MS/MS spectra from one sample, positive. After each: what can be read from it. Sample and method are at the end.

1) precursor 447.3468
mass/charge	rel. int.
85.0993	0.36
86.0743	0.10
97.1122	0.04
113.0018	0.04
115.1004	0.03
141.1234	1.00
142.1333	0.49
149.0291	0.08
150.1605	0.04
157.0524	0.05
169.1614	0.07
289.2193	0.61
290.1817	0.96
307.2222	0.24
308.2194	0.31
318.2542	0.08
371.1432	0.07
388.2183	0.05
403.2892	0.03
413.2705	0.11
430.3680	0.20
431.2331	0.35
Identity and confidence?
Ion formula probably C28H47O4+. Much of the strong signal is not assigned to this ion. RT = 18.3 min

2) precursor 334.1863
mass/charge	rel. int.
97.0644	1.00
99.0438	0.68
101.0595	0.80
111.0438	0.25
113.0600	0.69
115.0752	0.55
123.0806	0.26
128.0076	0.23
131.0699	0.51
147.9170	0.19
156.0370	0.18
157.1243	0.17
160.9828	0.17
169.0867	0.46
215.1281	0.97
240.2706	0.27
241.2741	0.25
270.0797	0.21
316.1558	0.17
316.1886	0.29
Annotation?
Ion formula probably C15H28NO7+. This spectrum alone may not be enough to confirm it. RT = 18.3 min.
Assigned peaks: 97.0644 C6H9O+ | 99.0438 C5H7O2+ | 101.0595 C5H9O2+ | 111.0438 C6H7O2+ | 113.0600 C6H9O2+ | 115.0752 C6H11O2+ | 123.0806 C8H11O+ | 131.0699 C6H11O3+ | 169.0867 C9H13O3+ | 215.1281 C11H19O4+

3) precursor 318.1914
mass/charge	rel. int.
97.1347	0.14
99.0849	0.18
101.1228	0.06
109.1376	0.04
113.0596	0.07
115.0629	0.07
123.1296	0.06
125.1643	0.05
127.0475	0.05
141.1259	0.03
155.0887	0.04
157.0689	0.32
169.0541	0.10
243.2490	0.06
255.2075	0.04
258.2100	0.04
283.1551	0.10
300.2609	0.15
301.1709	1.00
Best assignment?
Composition C15H28NO6+; not identified further. A better scan would help confirm this. Much of the strong signal is not assigned to this ion. RT = 18.3 min

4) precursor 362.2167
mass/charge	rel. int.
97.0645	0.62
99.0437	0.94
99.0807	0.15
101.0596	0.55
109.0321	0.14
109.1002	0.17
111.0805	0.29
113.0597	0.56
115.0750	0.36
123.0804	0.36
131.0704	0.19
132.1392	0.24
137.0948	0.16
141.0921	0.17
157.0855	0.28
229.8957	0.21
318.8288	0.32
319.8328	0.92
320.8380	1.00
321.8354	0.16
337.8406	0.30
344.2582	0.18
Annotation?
Ion C17H32NO7+, likely [M+NH4]+ of C17H28O7; structure open. A better scan would help confirm this. RT = 18.3 min.
Assigned peaks: 97.0645 C6H9O+ | 99.0437 C5H7O2+ | 99.0807 C6H11O+ | 101.0596 C5H9O2+ | 109.1002 C8H13+ | 111.0805 C7H11O+ | 113.0597 C6H9O2+ | 115.0750 C6H11O2+ | 123.0804 C8H11O+ | 131.0704 C6H11O3+ | 157.0855 C8H13O3+

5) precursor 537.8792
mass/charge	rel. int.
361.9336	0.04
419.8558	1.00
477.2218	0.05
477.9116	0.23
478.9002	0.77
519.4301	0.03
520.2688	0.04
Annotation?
Likely inorganic or metal-containing ion. A better scan would help confirm this. RT = 18.3 min

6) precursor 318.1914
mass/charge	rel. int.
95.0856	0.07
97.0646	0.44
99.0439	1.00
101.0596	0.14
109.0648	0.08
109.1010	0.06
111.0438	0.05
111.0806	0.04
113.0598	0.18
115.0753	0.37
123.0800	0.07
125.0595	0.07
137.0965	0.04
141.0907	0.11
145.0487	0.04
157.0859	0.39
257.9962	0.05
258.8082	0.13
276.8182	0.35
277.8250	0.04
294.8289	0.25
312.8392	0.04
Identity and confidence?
Ion C15H28NO6+, likely [M+NH4]+ of C15H24O6; structure open. RT = 18.2 min.
Assigned peaks: 95.0856 C7H11+ | 97.0646 C6H9O+ | 99.0439 C5H7O2+ | 101.0596 C5H9O2+ | 109.0648 C7H9O+ | 109.1010 C8H13+ | 111.0438 C6H7O2+ | 111.0806 C7H11O+ | 113.0598 C6H9O2+ | 115.0753 C6H11O2+ | 123.0800 C8H11O+ | 125.0595 C7H9O2+ | 137.0965 C9H13O+ | 141.0907 C8H13O2+ | 145.0487 C6H9O4+ | 157.0859 C8H13O3+
Structure candidates for C15H24O6 [M+NH4]+, most likely first: CC=COC1C(C2COC(C)(C)O2)OC2OC(C)(C)OC21 (11%) | none of these (89%)

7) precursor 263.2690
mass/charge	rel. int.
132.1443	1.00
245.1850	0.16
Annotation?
Ion formula probably C14H35N2O2+. A better scan would help confirm this. Much of the strong signal is not assigned to this ion. RT = 18.4 min

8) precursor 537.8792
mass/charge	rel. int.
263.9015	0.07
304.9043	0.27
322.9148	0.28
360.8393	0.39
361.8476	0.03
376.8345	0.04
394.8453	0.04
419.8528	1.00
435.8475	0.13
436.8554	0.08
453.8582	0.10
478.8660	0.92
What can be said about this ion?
Likely inorganic or metal-containing ion. RT = 18.3 min

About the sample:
Mass spectrometer: LTQ Velos ETD
Sample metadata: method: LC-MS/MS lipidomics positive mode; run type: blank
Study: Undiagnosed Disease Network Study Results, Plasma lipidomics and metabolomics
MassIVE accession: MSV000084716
